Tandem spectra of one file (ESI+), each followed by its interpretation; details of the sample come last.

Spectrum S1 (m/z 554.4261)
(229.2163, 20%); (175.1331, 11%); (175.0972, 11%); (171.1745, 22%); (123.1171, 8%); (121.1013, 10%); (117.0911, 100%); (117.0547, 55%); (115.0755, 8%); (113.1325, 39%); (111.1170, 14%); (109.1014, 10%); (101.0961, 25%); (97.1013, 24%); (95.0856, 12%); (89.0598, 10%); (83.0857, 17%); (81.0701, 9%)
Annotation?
Ion C28H60NO9+, likely [M+NH4]+ of C28H56O9; structure open. Confidence 0.80. RT 11.1 min.
Fragment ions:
  81.0701: C6H9+
  83.0857: C6H11+
  89.0598: C4H9O2+
  95.0856: C7H11+
  97.1013: C7H13+
  101.0961: C6H13O+
  109.1014: C8H13+
  111.1170: C8H15+
  113.1325: C8H17+
  115.0755: C6H11O2+
  117.0547: C5H9O3+
  117.0911: C6H13O2+
  121.1013: C9H13+
  123.1171: C9H15+
  171.1745: C11H23O+
  175.0972: C8H15O4+
  175.1331: C9H19O3+
  229.2163: C14H29O2+

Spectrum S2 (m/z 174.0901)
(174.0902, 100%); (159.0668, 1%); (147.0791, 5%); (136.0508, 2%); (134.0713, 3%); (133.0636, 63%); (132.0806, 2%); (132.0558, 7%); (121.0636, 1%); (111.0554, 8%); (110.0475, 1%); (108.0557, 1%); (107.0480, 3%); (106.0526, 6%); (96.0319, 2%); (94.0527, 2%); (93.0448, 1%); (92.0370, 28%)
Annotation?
By mass alone: 134.0713 C7H8N3+, 132.0558 C7H6N3+. Formula: undetermined. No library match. RT 11.2 min.

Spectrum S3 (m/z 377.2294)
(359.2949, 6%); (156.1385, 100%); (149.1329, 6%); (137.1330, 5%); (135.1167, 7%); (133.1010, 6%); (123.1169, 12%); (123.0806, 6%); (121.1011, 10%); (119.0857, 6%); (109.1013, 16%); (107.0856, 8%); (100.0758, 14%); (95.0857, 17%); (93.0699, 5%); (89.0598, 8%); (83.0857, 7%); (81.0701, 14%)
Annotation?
By mass alone: 156.1385 C9H18NO+, 149.1329 C11H17+, 135.1167 C10H15+, 133.1010 C10H13+, 123.1169 C9H15+, 123.0806 C8H11O+, 121.1011 C9H13+, 119.0857 C9H11+, 109.1013 C8H13+, 107.0856 C8H11+, 100.0758 C5H10NO+, 95.0857 C7H11+, 93.0699 C7H9+, 89.0598 C4H9O2+, 83.0857 C6H11+, 81.0701 C6H9+. Formula: undetermined. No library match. RT 11.2 min.

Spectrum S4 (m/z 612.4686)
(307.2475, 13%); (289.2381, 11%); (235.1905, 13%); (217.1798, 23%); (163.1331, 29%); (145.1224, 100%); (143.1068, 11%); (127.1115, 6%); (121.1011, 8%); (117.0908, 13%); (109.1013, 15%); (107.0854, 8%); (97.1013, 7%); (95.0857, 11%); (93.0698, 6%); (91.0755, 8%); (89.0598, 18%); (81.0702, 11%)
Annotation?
Ion C31H66NO10+, likely [M+NH4]+ of C31H62O10; structure open. A better scan would help confirm this. Confidence 0.86. RT 11.3 min.
Fragment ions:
  81.0702: C6H9+
  89.0598: C4H9O2+
  91.0755: C4H11O2+
  93.0698: C7H9+
  95.0857: C7H11+
  97.1013: C7H13+
  107.0854: C8H11+
  109.1013: C8H13+
  117.0908: C6H13O2+
  121.1011: C9H13+
  127.1115: C8H15O+
  143.1068: C8H15O2+
  145.1224: C8H17O2+
  163.1331: C8H19O3+
  217.1798: C12H25O3+
  235.1905: C12H27O4+
  289.2381: C16H33O4+
  307.2475: C16H35O5+

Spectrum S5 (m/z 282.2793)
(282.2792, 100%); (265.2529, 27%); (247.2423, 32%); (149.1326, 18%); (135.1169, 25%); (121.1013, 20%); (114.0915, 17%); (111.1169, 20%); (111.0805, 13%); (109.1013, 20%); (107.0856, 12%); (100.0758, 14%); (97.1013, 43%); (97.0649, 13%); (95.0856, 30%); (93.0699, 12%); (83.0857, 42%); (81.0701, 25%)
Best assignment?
A weak lead: FA 18:1 amide, C18H35NO, [M+H]+. Confidence 0.64. RT 11.3 min.
Fragment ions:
  81.0701: C6H9+
  83.0857: C6H11+
  93.0699: C7H9+
  95.0856: C7H11+
  97.0649: C6H9O+
  97.1013: C7H13+
  100.0758: C5H10NO+
  107.0856: C8H11+
  109.1013: C8H13+
  111.0805: C7H11O+
  111.1169: C8H15+
  114.0915: C6H12NO+
  121.1013: C9H13+
  135.1169: C10H15+
  149.1326: C11H17+
  247.2423: C18H31+
  265.2529: C18H33O+
  282.2792: C18H36NO+ (precursor)

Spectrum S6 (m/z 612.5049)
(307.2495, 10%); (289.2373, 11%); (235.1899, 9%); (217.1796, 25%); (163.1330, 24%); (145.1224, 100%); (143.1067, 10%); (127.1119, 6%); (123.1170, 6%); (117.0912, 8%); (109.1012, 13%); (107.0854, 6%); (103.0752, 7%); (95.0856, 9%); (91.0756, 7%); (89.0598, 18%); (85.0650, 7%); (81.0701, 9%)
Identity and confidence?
Ion C32H70NO9+, likely [M+NH4]+ of C32H66O9; structure open. Confidence 0.77. RT 11.3 min.
Candidates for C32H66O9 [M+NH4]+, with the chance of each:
  CCC(O)COC(CC)COC(CC)COC(CC)COC(CC)COC(CC)COC(CC)COC(CC)CO 0.10
  OCCCCOCCCCOCCCCOCCCCOCCCCOCCCCOCCCCOCCCCO 0.07
  something else 0.83
Fragment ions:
  81.0701: C6H9+
  85.0650: C5H9O+
  91.0756: C4H11O2+
  95.0856: C7H11+
  103.0752: C5H11O2+
  107.0854: C8H11+
  109.1012: C8H13+
  117.0912: C6H13O2+
  123.1170: C9H15+
  127.1119: C8H15O+
  143.1067: C8H15O2+
  145.1224: C8H17O2+
  163.1330: C8H19O3+
  217.1796: C12H25O3+
  235.1899: C12H27O4+
  289.2373: C16H33O4+

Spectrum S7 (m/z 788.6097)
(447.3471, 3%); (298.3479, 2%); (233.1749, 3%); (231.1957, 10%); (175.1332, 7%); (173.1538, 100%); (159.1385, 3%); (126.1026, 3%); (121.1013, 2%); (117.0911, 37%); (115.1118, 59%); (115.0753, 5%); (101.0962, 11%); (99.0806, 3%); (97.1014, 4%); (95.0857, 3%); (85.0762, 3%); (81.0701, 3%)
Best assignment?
Ion C40H86NO13+, likely [M+NH4]+ of C40H82O13; structure open. Class: Organooxygen compounds. Confidence 0.88. RT 11.3 min.
Candidates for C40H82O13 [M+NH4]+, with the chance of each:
  CCCCOCC(C)OCC(C)OCC(C)OCC(C)OCC(C)OCC(C)OCC(C)OCC(C)OCC(C)OCC(C)OCC(C)OCC(C)O 0.49
  CCCCOC(C)COC(C)COC(C)COC(C)COC(C)COC(C)COC(C)COC(C)COC(C)COC(C)COC(C)COC(C)CO 0.15
  something else 0.36
Fragment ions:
  97.1014: C7H13+
  101.0962: C6H13O+
  115.0753: C6H11O2+
  115.1118: C7H15O+
  117.0911: C6H13O2+
  173.1538: C10H21O2+
  175.1332: C9H19O3+
  231.1957: C13H27O3+

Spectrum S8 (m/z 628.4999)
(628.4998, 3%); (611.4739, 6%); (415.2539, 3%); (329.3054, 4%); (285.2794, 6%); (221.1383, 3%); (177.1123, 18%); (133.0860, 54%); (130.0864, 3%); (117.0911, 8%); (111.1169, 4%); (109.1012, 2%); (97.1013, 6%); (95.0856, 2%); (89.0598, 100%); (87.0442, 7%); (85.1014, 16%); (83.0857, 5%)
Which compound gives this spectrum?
Ion C32H70NO10+, likely [M+NH4]+ of C32H66O10; structure open. Class: Organooxygen compounds. Confidence 0.96. RT 11.3 min.
Candidates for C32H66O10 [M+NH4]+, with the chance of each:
  CCCCCCCCCCCCCCOCCOCCOCCOCCOCCOCCOCCOCCOCCO 0.30
  something else 0.70
Fragment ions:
  83.0857: C6H11+
  85.1014: C6H13+
  87.0442: C4H7O2+
  89.0598: C4H9O2+
  97.1013: C7H13+
  117.0911: C6H13O2+
  133.0860: C6H13O3+
  177.1123: C8H17O4+
  285.2794: C18H37O2+
  611.4739: C32H67O10+
  628.4998: C32H70NO10+ (precursor)

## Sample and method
Source given for the study: environmental samples
Acquired on: Q Exactive
Study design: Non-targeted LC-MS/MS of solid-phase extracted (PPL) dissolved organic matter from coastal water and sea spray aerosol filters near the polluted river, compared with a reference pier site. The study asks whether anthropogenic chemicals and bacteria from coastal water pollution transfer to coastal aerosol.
Sample: material: aerosol filter extract
Data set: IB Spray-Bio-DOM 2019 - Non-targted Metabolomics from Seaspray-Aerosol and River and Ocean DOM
